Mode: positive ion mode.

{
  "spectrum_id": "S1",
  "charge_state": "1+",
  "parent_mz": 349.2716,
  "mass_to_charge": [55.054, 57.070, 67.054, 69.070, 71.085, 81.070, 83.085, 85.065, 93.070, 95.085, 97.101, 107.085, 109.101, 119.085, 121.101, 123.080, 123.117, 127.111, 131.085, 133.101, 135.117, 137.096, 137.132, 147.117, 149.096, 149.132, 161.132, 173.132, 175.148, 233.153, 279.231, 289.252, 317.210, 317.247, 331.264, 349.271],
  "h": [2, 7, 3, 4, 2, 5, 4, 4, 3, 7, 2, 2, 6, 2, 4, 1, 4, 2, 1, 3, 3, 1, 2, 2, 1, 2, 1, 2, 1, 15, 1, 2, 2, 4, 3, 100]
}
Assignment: Likely formula C20H38O3 ([M+Na]+, ion C20H38NaO3+). Another ion of the same compound would help confirm this. Estimated probability 0.75. tR 11.8 min.
Peaks: 55.054 C4H7+; 57.070 C4H9+; 67.054 C5H7+; 69.070 C5H9+; 71.085 C5H11+; 81.070 C6H9+; 83.085 C6H11+; 85.065 C5H9O+; 93.070 C7H9+; 95.085 C7H11+; 97.101 C7H13+; 107.085 C8H11+; 109.101 C8H13+; 119.085 C9H11+; 121.101 C9H13+; 123.080 C8H11O+; 123.117 C9H15+; 127.111 C8H15O+; 131.085 C10H11+; 133.101 C10H13+; 135.117 C10H15+; 137.096 C9H13O+; 137.132 C10H17+; 147.117 C11H15+; 149.096 C10H13O+; 149.132 C11H17+; 161.132 C12H17+ (loss of C8H21NaO3); 173.132 C13H17+ (loss of C7H21NaO3); 175.148 C13H19+ (loss of C7H19NaO3); 279.231 C18H31O2+ (loss of C2H7NaO); 289.252 C20H33O+ (loss of H5NaO2); 349.271 C20H38NaO3+ precursor

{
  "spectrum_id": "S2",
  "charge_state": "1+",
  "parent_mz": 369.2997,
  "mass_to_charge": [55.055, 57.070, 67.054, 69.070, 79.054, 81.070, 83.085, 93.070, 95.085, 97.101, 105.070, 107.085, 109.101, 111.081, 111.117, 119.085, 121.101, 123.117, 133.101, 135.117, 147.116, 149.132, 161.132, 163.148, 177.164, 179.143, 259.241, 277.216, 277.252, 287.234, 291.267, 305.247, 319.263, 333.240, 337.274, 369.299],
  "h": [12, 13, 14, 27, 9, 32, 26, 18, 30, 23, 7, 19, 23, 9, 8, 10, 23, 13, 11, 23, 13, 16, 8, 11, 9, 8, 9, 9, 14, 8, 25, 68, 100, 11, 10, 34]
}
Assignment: Likely formula C22H40O4 ([M+H]+, ion C22H41O4+). Estimated probability 0.86. tR 11.9 min.
Peaks: 55.055 C4H7+; 57.070 C4H9+; 67.054 C5H7+; 69.070 C5H9+; 79.054 C6H7+; 81.070 C6H9+; 83.085 C6H11+; 93.070 C7H9+; 95.085 C7H11+; 97.101 C7H13+; 105.070 C8H9+; 107.085 C8H11+; 109.101 C8H13+; 111.081 C7H11O+; 111.117 C8H15+; 119.085 C9H11+; 121.101 C9H13+; 123.117 C9H15+; 133.101 C10H13+; 135.117 C10H15+; 147.116 C11H15+; 149.132 C11H17+; 161.132 C12H17+; 163.148 C12H19+; 177.164 C13H21+ (loss of C9H20O4); 179.143 C12H19O+ (loss of C10H22O3); 259.241 C19H31+ (loss of C3H10O4); 277.252 C19H33O+ (loss of C3H8O3); 287.234 C20H31O+ (loss of C2H10O3); 291.267 C20H35O+ (loss of C2H6O3); 305.247 C20H33O2+ (loss of C2H8O2); 319.263 C21H35O2+ (loss of CH6O2); 337.274 C21H37O3+ (loss of CH4O); 369.299 C22H41O4+ precursor

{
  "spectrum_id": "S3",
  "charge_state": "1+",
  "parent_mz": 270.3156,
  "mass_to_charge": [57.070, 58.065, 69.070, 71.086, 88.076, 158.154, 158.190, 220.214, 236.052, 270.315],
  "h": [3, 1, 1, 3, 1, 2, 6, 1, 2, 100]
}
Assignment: Likely formula C18H40N ([M]+, ion C18H40N+). Class: Organonitrogen compounds. Estimated probability 0.85. tR 12.0 min.
Peaks: 57.070 C4H9+; 58.065 C3H8N+; 69.070 C5H9+; 71.086 C5H11+ (loss of C13H29N); 158.190 C10H24N+ (loss of C8H16); 270.315 C18H40N+ precursor
Possible structures for C18H40N [M]+ (probability): Dimethyldioctylammonium, CCCCCCCC[N+](C)(C)CCCCCCCC, p=0.28; not listed, p=0.72

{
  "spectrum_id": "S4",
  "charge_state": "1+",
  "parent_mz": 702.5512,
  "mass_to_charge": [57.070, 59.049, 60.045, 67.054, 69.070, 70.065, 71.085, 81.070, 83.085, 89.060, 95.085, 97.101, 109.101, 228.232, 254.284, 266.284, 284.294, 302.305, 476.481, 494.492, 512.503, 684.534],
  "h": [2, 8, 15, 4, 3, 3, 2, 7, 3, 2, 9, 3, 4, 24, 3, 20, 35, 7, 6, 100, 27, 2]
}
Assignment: Likely formula C39H75NO9 ([M+H]+, ion C39H76NO9+). Class: Sphingolipids. Estimated probability 0.85. tR 12.3 min.
Peaks: 59.049 C3H7O+; 60.045 C2H6NO+; 81.070 C6H9+; 95.085 C7H11+; 109.101 C8H13+; 228.232 C14H30NO+; 266.284 C18H36N+; 284.294 C18H38NO+; 302.305 C18H40NO2+; 476.481 C32H62NO+; 494.492 C32H64NO2+; 512.503 C32H66NO3+ (loss of C7H10O6)

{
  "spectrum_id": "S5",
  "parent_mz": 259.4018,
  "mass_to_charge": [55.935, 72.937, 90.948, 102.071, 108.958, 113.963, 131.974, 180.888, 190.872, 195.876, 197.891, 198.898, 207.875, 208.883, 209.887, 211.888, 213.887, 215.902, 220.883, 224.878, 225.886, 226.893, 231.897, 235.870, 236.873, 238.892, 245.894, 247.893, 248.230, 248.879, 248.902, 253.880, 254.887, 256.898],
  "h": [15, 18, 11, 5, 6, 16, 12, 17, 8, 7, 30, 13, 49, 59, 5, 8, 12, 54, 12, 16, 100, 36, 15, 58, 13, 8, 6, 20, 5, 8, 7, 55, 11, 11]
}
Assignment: Reads as inorganic or metal-containing ion. Estimated probability 0.80. tR 15.9 min.

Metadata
Source given for the study: environmental samples
Material: algae extract 5% in marine DOM
Extract: PPL solid-phase extraction
Method: laboratory 16
Data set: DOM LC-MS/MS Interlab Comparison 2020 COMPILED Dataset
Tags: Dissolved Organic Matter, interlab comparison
